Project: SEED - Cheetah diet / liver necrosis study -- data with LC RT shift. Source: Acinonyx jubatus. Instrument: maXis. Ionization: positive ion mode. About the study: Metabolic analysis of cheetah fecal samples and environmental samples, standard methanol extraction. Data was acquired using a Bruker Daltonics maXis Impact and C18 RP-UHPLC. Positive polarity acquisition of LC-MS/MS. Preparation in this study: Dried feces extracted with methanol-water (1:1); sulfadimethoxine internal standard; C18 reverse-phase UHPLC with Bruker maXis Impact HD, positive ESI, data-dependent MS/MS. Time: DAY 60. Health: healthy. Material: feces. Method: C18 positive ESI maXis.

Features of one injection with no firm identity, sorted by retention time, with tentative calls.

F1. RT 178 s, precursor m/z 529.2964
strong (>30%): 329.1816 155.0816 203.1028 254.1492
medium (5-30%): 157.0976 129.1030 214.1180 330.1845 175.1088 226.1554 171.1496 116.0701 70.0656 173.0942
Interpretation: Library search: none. Formula: undetermined. By mass alone: 171.1496 C9H19N2O+, 157.0976 C7H13N2O2+, 155.0816 C7H11N2O2+, 116.0701 C5H10NO2+, 70.0656 C4H8N+.

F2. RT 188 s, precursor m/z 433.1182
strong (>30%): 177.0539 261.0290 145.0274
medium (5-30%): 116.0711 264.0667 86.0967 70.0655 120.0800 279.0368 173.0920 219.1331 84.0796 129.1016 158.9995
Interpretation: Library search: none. Formula: undetermined. By mass alone: 173.0920 C7H13N2O3+, 116.0711 C5H10NO2+, 86.0967 C5H12N+, 70.0655 C4H8N+.

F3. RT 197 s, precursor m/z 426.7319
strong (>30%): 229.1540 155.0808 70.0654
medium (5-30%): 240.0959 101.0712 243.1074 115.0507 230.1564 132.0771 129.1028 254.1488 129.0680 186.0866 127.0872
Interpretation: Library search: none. Formula: undetermined. By mass alone: 129.1028 C6H13N2O+, 115.0507 C4H7N2O2+, 101.0712 C4H9N2O+, 70.0654 C4H8N+.

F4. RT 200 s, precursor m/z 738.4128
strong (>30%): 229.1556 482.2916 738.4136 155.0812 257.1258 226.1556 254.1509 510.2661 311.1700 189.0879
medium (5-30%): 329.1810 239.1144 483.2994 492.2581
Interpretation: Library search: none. Formula: undetermined. By mass alone: 155.0812 C7H11N2O2+.

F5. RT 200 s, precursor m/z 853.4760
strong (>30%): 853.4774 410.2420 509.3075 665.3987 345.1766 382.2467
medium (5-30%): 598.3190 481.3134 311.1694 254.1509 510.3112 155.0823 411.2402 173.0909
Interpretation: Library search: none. Formula: undetermined.

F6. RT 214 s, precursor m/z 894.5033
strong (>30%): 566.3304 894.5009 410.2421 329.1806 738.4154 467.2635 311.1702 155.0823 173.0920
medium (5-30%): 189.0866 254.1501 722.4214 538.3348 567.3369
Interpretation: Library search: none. Formula: undetermined. By mass alone: 173.0920 C7H13N2O3+.

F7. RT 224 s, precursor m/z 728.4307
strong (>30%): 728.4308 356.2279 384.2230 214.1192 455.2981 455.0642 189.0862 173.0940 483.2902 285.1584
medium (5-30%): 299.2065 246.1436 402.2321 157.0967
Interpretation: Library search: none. Formula: undetermined.

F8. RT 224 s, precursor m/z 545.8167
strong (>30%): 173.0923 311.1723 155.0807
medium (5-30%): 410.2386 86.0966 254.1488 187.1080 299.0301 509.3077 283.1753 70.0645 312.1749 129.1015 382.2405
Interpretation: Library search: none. Formula: undetermined. By mass alone: 173.0923 C7H13N2O3+, 86.0966 C5H12N+, 70.0645 C4H8N+.

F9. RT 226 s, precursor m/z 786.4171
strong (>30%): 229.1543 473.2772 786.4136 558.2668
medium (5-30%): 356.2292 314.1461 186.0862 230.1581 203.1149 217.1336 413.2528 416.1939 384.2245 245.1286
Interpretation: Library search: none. Formula: undetermined.

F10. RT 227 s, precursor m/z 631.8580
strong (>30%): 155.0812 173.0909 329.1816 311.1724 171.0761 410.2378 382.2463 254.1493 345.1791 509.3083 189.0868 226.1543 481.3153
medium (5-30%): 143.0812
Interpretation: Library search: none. Formula: undetermined. By mass alone: 171.0761 C7H11N2O3+, 155.0812 C7H11N2O2+, 143.0812 C6H11N2O2+.

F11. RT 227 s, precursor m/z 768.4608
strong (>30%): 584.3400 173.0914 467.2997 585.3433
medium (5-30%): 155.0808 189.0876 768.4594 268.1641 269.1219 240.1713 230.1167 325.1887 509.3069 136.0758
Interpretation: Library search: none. Formula: undetermined. By mass alone: 173.0914 C7H13N2O3+, 136.0758 C8H10NO+.

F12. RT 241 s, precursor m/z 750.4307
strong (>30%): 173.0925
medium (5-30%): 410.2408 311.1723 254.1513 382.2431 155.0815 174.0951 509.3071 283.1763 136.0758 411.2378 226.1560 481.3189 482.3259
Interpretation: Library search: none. Formula: undetermined. By mass alone: 173.0925 C7H13N2O3+, 155.0815 C7H11N2O2+, 136.0758 C8H10NO+.

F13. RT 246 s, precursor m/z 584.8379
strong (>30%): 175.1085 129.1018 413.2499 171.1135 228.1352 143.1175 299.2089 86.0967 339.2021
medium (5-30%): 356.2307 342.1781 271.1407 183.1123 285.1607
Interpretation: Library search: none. Formula: undetermined. By mass alone: 143.1175 C7H15N2O+, 86.0967 C5H12N+.

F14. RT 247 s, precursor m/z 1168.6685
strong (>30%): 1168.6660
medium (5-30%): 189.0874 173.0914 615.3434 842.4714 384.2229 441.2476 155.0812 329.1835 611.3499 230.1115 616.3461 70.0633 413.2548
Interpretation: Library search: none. Formula: undetermined. By mass alone: 173.0914 C7H13N2O3+, 155.0812 C7H11N2O2+.

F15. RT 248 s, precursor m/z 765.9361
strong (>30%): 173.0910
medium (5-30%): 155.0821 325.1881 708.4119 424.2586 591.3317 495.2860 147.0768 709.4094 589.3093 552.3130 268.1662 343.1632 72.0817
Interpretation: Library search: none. Formula: undetermined. By mass alone: 147.0768 C5H11N2O3+.

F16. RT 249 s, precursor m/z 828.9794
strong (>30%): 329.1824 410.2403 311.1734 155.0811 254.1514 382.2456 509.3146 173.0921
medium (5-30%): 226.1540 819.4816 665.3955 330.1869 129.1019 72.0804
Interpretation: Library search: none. Formula: undetermined. By mass alone: 173.0921 C7H13N2O3+, 155.0811 C7H11N2O2+, 129.1019 C6H13N2O+, 72.0804 C4H10N+.

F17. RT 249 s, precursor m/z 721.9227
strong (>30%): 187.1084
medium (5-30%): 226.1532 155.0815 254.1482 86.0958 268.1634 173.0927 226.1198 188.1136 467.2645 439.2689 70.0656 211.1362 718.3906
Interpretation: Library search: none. Formula: undetermined. By mass alone: 155.0815 C7H11N2O2+, 86.0958 C5H12N+, 70.0656 C4H8N+.

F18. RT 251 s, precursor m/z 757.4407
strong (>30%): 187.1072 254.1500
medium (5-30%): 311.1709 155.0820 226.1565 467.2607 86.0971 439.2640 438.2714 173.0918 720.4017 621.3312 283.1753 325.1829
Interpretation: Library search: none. Formula: undetermined. By mass alone: 173.0918 C7H13N2O3+, 155.0820 C7H11N2O2+.

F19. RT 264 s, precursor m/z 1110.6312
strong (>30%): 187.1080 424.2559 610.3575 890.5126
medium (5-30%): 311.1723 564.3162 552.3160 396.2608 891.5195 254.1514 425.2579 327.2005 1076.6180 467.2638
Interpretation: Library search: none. Formula: undetermined.

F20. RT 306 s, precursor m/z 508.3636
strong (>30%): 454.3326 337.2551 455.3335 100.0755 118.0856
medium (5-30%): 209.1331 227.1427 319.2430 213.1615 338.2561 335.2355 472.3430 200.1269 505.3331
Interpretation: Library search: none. Formula: undetermined. Mass differences fit 2 H2O to 472.3430, 3 H2O to 454.3326. By mass alone: 118.0856 C5H12NO2+, 100.0755 C5H10NO+.

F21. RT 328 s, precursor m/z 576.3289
strong (>30%): 576.3302 [C33H47NNaO6+ (precursor)]
medium (5-30%): 411.2472 574.3099 431.2739 188.0656 465.2501
weak (<5%): 355.2634 [C24H35O2+] 412.2603 [C27H35NNaO+] 447.2518
Interpretation: Best ion formula, uncertain: C33H47NNaO6+. (p = 0.79).
Chance of each structure for C33H47NO6 [M+Na]+: 0.12 CC(CCC(=O)NC(Cc1ccccc1)C(=O)O)C1CCC2C3C(O)CC4CC(O)CCC4(C)C3CC(=O)C12C (in silico); 0.04 CC(CCC(=O)NC(Cc1ccccc1)C(=O)O)C1CCC2C3C(O)CC4CC(=O)CCC4(C)C3CC(O)C12C (in silico); 0.84 none of these

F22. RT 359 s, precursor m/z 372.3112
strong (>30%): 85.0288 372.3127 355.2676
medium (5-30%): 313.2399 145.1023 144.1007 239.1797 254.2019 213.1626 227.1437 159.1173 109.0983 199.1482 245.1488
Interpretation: The ion is C21H42NO4+.
